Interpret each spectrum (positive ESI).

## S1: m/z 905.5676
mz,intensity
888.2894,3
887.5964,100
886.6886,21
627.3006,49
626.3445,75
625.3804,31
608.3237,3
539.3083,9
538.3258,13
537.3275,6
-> Best ion formula, uncertain: C55H75N4O7+. The selected precursor is its M+2 isotope peak. Retention time: 22.8 min.

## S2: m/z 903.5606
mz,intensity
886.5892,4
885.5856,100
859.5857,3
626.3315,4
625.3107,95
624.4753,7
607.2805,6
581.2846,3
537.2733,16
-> Best ion formula, uncertain: C55H75N4O7+. A better scan would help confirm this. Estimated probability 0.73. Retention time: 22.9 min.
Assigned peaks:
- 625.3107 C37H43N3O6+•
- 624.4753 C43H62NO2+
- 607.2805 C37H39N2O6+
- 537.2733 C34H37N2O4+

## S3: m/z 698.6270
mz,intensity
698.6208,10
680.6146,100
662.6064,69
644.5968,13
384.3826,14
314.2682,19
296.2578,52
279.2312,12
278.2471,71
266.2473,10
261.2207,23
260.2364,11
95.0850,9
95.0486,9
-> Likely formula C42H83NO6 ([M+H]+, ion C42H84NO6+). Estimated probability 0.99. Retention time: 22.8 min.
Assigned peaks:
- 698.6208 C42H84NO6+ precursor
- 680.6146 C42H82NO5+ (H2O lost)
- 662.6064 C42H80NO4+ (2 H2O lost)
- 644.5968 C42H78NO3+ (3 H2O lost)
- 384.3826 C24H50NO2+
- 314.2682 C18H36NO3+
- 296.2578 C18H34NO2+
- 279.2312 C18H31O2+
- 278.2471 C18H32NO+
- 266.2473 C17H32NO+
- 261.2207 C18H29O+
- 260.2364 C18H30N+
- 95.0850 C7H11+
- 95.0486 C6H7O+

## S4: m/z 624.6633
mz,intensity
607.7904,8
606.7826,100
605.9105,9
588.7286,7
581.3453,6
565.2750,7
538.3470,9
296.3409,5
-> Likely inorganic or metal-containing ion. A better scan would help confirm this. Estimated probability 0.78. Retention time: 22.8 min.

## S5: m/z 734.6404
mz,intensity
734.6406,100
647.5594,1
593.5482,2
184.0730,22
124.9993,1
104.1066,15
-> Tentatively the lipid PC O-34:0 (C42H88NO6P, [M+H]+). Estimated probability 0.57. Retention time: 23.0 min.
Assigned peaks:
- 734.6406 C42H89NO6P+ precursor
- 184.0730 C5H15NO4P+
- 104.1066 C5H14NO+

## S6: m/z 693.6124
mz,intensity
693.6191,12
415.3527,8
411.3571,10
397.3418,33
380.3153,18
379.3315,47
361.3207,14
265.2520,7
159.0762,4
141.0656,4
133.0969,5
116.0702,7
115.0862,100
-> Likely formula C42H80N2O5 ([M+H]+, ion C42H81N2O5+). Class: Carboxylic acids and derivatives. Estimated probability 0.96. Retention time: 22.6 min.
Assigned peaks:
- 693.6191 C42H81N2O5+ precursor
- 415.3527 C23H47N2O4+
- 411.3571 C24H47N2O3+
- 397.3418 C23H45N2O3+
- 380.3153 C23H42NO3+
- 379.3315 C23H43N2O2+
- 361.3207 C23H41N2O+
- 265.2520 C18H33O+
- 159.0762 C6H11N2O3+
- 133.0969 C5H13N2O2+
- 116.0702 C5H10NO2+
- 115.0862 C5H11N2O+
Possible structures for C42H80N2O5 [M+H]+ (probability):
- CCCCCCCCCCCCCCCC(CC(=O)NC(CCCN)C(=O)O)OC(=O)CCCCCCCCCC1CC1CCCCCC: 0.24
- CCCCCCCCCC=CCCCCCCCC(=O)OC(CCCCCCCCC)CCCCCCCC(=O)NC(CCCN)C(=O)O: 0.03
- CCCCCCCCC=CCCCCCCCCC(=O)OC(CCCCCCCCCCCCCCC)CC(=O)NC(CCCN)C(=O)O (in silico): 0.03
- something else: 0.70

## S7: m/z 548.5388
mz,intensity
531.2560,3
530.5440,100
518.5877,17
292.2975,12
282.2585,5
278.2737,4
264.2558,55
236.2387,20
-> Best ion formula, uncertain: C36H70NO2+. A better scan would help confirm this. Much of the strong signal is not assigned to this ion. Retention time: 22.8 min.

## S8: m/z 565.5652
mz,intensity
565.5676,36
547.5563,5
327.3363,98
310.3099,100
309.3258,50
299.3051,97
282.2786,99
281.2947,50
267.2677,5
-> Likely N-[2-(hexadecanoylamino)ethyl]octadecanamide, CCCCCCCCCCCCCCCCCC(=O)NCCNC(=O)CCCCCCCCCCCCCCC or a close isomer (C36H72N2O2, [M+H]+). Class: Fatty Acyls. Estimated probability 0.73. Retention time: 23.1 min.
Assigned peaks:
- 565.5676 C36H73N2O2+ precursor
- 547.5563 C36H71N2O+ (H2O lost)
- 327.3363 C20H43N2O+
- 310.3099 C20H40NO+
- 309.3258 C20H41N2+
- 299.3051 C18H39N2O+
- 282.2786 C18H36NO+
- 281.2947 C18H37N2+
- 267.2677 C18H35O+
Possible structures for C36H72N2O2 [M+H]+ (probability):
- N-[2-(hexadecanoylamino)ethyl]octadecanamide, CCCCCCCCCCCCCCCCCC(=O)NCCNC(=O)CCCCCCCCCCCCCCC: 0.73
- something else: 0.27

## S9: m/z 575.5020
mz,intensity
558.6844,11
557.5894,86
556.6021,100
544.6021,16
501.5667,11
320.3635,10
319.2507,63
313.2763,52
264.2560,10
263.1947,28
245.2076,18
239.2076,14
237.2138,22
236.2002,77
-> Ion formula C37H67O4+; adduct and structure open. A better scan would help confirm this. Much of the strong signal is not assigned to this ion. Retention time: 22.8 min.

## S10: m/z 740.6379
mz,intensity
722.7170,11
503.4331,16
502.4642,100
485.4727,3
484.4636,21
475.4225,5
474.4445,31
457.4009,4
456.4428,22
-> Ion formula C44H86NO7+; adduct and structure open. A better scan would help confirm this. Retention time: 22.9 min.

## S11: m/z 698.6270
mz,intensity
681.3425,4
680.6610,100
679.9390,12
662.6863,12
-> Ion formula C42H84NO6+; adduct and structure open. A better scan would help confirm this. Much of the strong signal is not assigned to this ion. Retention time: 22.8 min.

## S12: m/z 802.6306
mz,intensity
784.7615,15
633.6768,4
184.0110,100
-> Best ion formula, uncertain: C45H89NO8P+. A better scan would help confirm this. Much of the strong signal is not assigned to this ion. Retention time: 22.9 min.

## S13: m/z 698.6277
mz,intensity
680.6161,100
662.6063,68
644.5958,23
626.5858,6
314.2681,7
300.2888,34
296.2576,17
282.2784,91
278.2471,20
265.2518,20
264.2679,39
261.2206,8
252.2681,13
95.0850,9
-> Likely formula C42H83NO6 ([M+H]+, ion C42H84NO6+). Class: Sphingolipids. Estimated probability 0.96. Retention time: 23.0 min.
Assigned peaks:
- 680.6161 C42H82NO5+ (H2O lost)
- 662.6063 C42H80NO4+ (2 H2O lost)
- 644.5958 C42H78NO3+ (3 H2O lost)
- 626.5858 C42H76NO2+ (H8O4 lost)
- 314.2681 C18H36NO3+
- 300.2888 C18H38NO2+
- 296.2576 C18H34NO2+
- 282.2784 C18H36NO+
- 278.2471 C18H32NO+
- 265.2518 C18H33O+
- 264.2679 C18H34N+
- 261.2206 C18H29O+
- 252.2681 C17H34N+
- 95.0850 C7H11+

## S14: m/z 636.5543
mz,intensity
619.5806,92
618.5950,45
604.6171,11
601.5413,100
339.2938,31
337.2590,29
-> Best ion formula, uncertain: C39H74NO5+. Retention time: 22.8 min.

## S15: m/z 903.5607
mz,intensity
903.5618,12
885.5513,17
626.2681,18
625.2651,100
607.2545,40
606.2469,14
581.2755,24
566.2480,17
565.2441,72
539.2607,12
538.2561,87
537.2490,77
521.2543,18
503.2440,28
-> Tentatively C=Cc1c(C)c2cc3nc(c4c5nc(cc6[nH]c(cc1[nH]2)c(C)c6CC)C(C)=C5C(=O)OC4(O)C(=O)OC)C(CCC(=O)OCC=C(C)CCCC(C)CCCC(C)CCCC(C)C)C3C or a related isomer (C55H74N4O7, [M+H]+). Class: Tetrapyrroles and derivatives. Estimated probability 0.62. Retention time: 22.7 min.
Assigned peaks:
- 903.5618 C55H75N4O7+ precursor
- 885.5513 C55H73N4O6+ (H2O lost)
- 625.2651 C35H37N4O7+
- 607.2545 C35H35N4O6+
- 606.2469 C37H36NO7+
- 581.2755 C34H37N4O5+
- 565.2441 C33H33N4O5+
- 537.2490 C32H33N4O4+
- 521.2543 C32H33N4O3+
- 503.2440 C32H31N4O2+
Possible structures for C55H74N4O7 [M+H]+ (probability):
- C=Cc1c(C)c2cc3nc(c4c5nc(cc6[nH]c(cc1[nH]2)c(C)c6CC)C(C)=C5C(=O)OC4(O)C(=O)OC)C(CCC(=O)OCC=C(C)CCCC(C)CCCC(C)CCCC(C)C)C3C: 0.62
- something else: 0.38

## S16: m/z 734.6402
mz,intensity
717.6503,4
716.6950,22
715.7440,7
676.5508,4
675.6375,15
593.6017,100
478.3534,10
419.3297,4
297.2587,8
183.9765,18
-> Tentatively the lipid PC O-34:0 (C42H88NO6P, [M+H]+). A better scan would help confirm this. Estimated probability 0.53. Retention time: 22.8 min.
Assigned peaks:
- 675.6375 C41H88O4P+ (CHNO2 lost)

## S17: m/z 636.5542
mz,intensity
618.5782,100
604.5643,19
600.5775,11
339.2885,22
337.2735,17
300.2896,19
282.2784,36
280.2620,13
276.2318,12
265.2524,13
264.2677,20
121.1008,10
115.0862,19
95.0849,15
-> Ion formula C39H74NO5+; adduct and structure open. Class: Glycerolipids. Estimated probability 0.99. Retention time: 22.9 min.
Assigned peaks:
- 339.2885 C21H39O3+
- 337.2735 C21H37O3+
- 300.2896 C18H38NO2+
- 282.2784 C18H36NO+
- 280.2620 C18H34NO+
- 276.2318 C18H30NO+
- 265.2524 C18H33O+
- 264.2677 C18H34N+
- 121.1008 C9H13+
- 95.0849 C7H11+

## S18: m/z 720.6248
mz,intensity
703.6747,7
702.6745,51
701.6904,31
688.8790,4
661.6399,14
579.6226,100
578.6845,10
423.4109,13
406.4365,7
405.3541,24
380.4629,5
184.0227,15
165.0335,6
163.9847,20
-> Best ion formula, uncertain: C41H87NO6P+. A better scan would help confirm this. Retention time: 22.6 min.

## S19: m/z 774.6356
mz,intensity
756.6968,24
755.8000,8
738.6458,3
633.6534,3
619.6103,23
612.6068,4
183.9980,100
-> Best ion formula, uncertain: C44H89NO7P+. A better scan would help confirm this. Much of the strong signal is not assigned to this ion. Retention time: 23.0 min.

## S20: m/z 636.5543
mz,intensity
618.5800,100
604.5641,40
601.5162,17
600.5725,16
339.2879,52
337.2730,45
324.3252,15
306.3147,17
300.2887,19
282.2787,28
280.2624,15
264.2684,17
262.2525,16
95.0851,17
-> Ion formula C39H74NO5+; adduct and structure open. Class: Glycerolipids. Estimated probability 0.99. Retention time: 22.8 min.
Assigned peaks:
- 601.5162 C39H69O4+ (H2O + NH3 lost)
- 339.2879 C21H39O3+
- 337.2730 C21H37O3+
- 324.3252 C21H42NO+
- 306.3147 C21H40N+
- 300.2887 C18H38NO2+
- 282.2787 C18H36NO+
- 280.2624 C18H34NO+
- 264.2684 C18H34N+
- 262.2525 C18H32N+
- 95.0851 C7H11+

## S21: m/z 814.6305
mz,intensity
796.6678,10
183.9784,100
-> Likely formula C46H88NO8P ([M+H]+, ion C46H89NO8P+). Class: Glycerophospholipids. A better scan would help confirm this. Estimated probability 0.83. Retention time: 22.7 min.

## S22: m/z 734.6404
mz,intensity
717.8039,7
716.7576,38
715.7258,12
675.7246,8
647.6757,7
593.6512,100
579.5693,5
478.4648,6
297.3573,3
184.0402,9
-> Best ion formula, uncertain: C42H89NO6P+. A better scan would help confirm this. Retention time: 23.0 min.

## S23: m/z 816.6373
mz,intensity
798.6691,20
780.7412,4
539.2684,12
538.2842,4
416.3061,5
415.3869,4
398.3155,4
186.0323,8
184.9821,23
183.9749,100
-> Best ion formula, uncertain: C46H89NO8P+. The selected precursor is its M+2 isotope peak. Retention time: 23.0 min.

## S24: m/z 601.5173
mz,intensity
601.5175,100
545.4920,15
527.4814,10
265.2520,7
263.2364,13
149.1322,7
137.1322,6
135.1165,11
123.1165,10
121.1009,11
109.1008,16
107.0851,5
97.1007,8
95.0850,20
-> Best ion formula, uncertain: C39H69O4+. Estimated probability 0.85. Retention time: 22.8 min.
Assigned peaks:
- 601.5175 C39H69O4+ precursor
- 545.4920 C36H65O3+ (C3H4O lost)
- 527.4814 C36H63O2+ (C3H6O2 lost)
- 265.2520 C18H33O+
- 263.2364 C18H31O+
- 149.1322 C11H17+
- 137.1322 C10H17+
- 135.1165 C10H15+
- 123.1165 C9H15+
- 121.1009 C9H13+
- 109.1008 C8H13+
- 107.0851 C8H11+
- 97.1007 C7H13+
- 95.0850 C7H11+

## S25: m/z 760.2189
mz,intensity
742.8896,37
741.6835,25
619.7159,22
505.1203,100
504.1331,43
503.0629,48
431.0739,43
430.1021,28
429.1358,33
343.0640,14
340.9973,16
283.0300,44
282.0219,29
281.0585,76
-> Likely siloxane background ion. A better scan would help confirm this. Estimated probability 0.93. Retention time: 23.2 min.

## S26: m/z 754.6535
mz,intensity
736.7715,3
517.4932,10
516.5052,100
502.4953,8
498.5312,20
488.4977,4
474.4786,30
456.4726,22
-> Ion formula C45H88NO7+; adduct and structure open. A better scan would help confirm this. Retention time: 23.1 min.

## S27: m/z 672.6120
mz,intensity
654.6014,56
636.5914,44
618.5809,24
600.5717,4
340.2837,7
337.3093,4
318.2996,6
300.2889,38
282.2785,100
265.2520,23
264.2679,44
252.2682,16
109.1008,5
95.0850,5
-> Tentatively the lipid Cer 40:0;O5 (C40H81NO6, [M+H]+). Estimated probability 0.68. Retention time: 23.1 min.
Assigned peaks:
- 654.6014 C40H80NO5+ (H2O lost)
- 636.5914 C40H78NO4+ (2 H2O lost)
- 618.5809 C40H76NO3+ (3 H2O lost)
- 600.5717 C40H74NO2+ (H8O4 lost)
- 340.2837 C20H38NO3+
- 337.3093 C22H41O2+
- 318.2996 C18H40NO3+
- 300.2889 C18H38NO2+
- 282.2785 C18H36NO+
- 265.2520 C18H33O+
- 264.2679 C18H34N+
- 252.2682 C17H34N+
- 109.1008 C8H13+
- 95.0850 C7H11+

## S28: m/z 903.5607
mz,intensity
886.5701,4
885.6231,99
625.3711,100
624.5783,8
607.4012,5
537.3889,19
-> Tentatively C=Cc1c(C)c2cc3nc(c4c5nc(cc6[nH]c(cc1[nH]2)c(C)c6CC)C(C)=C5C(=O)OC4(O)C(=O)OC)C(CCC(=O)OCC=C(C)CCCC(C)CCCC(C)CCCC(C)C)C3C or a related isomer (C55H74N4O7, [M+H]+). A better scan would help confirm this. Estimated probability 0.57. Retention time: 22.7 min.
Assigned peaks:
- 537.3889 C30H53N2O6+
Possible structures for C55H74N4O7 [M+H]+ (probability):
- C=Cc1c(C)c2cc3nc(c4c5nc(cc6[nH]c(cc1[nH]2)c(C)c6CC)C(C)=C5C(=O)OC4(O)C(=O)OC)C(CCC(=O)OCC=C(C)CCCC(C)CCCC(C)CCCC(C)C)C3C: 0.57
- something else: 0.43

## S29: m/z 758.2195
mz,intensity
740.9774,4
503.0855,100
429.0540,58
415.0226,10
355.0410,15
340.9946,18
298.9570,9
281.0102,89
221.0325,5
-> Likely siloxane background ion. A better scan would help confirm this. Estimated probability 0.93. Retention time: 23.0 min.

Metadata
Source given for the study: soil microbial community
Mass spectrometer: LTQ Orbitrap Velos Pro
Study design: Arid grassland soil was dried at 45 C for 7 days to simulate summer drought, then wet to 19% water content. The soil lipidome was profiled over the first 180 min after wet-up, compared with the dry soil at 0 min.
Material: arid grassland soil
Time: 180 min after wet-up
Treatment: rewetting with water to 19% gravimetric water
Method: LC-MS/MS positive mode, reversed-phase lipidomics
Study: Influence of drought and wet-up on the soil lipidome (PNNL Soils SFA)
